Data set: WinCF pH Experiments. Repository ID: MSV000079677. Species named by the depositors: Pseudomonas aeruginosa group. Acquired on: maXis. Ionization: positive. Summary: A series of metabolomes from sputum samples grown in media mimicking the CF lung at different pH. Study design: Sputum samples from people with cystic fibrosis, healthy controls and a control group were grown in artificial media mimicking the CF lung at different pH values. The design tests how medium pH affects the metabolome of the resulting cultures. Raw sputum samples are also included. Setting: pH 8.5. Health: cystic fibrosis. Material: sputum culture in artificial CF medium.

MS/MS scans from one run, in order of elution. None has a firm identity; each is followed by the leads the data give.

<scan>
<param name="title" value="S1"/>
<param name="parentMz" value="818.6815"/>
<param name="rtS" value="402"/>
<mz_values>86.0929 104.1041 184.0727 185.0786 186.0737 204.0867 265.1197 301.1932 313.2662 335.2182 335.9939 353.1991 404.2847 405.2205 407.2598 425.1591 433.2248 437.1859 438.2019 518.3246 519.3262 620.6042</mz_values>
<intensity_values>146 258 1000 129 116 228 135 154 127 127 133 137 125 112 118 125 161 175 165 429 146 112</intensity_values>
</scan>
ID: Tentative composition C46H94N2O7P+. The selected precursor is its M+1 isotope peak.

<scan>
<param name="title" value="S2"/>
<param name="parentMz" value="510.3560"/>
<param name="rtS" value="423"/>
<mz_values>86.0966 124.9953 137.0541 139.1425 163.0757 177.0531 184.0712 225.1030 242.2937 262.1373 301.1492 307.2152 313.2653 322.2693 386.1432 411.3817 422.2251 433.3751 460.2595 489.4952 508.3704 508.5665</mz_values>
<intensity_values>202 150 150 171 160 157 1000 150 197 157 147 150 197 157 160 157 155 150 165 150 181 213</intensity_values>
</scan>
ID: Likely formula C25H52NO7P ([M+H]+, ion C25H53NO7P+).

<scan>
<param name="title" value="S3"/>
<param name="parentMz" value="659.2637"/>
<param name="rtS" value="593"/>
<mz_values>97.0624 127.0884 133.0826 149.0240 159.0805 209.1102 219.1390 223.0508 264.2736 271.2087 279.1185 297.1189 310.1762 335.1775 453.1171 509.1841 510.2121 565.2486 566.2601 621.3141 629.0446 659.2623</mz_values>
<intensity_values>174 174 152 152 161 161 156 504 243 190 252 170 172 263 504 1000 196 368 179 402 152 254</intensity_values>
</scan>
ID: Unassigned.

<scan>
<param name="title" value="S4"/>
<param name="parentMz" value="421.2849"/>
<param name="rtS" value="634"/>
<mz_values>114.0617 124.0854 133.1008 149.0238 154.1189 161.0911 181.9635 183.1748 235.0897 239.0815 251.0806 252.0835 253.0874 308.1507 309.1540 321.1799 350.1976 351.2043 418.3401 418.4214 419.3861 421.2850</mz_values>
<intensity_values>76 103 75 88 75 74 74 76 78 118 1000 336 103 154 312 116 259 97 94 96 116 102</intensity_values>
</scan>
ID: Likely formula C27H36N2O2 ([M+H]+, ion C27H37N2O2+). Class: Anthracenes.
Chance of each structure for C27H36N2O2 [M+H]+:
- CCCCC(CC)CNc1ccc(NCCC(C)C)c2c1C(=O)c1ccccc1C2=O: 0.14
- 1-(2-ethylhexylamino)-4-(pentylamino)anthracene-9,10-dione, CCCCCNc1ccc(NCC(CC)CCCC)c2c1C(=O)c1ccccc1C2=O: 0.12
- not listed: 0.74
Assigned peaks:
- 133.1008: C10H13+
- 183.1748: C12H23O+
- 239.0815: C14H11N2O2+
- 251.0806: C15H11N2O2+
- 308.1507: C19H20N2O2+•
- 350.1976: C22H26N2O2+•
- 351.2043: C22H27N2O2+
- 421.2850: C27H37N2O2+ (precursor)
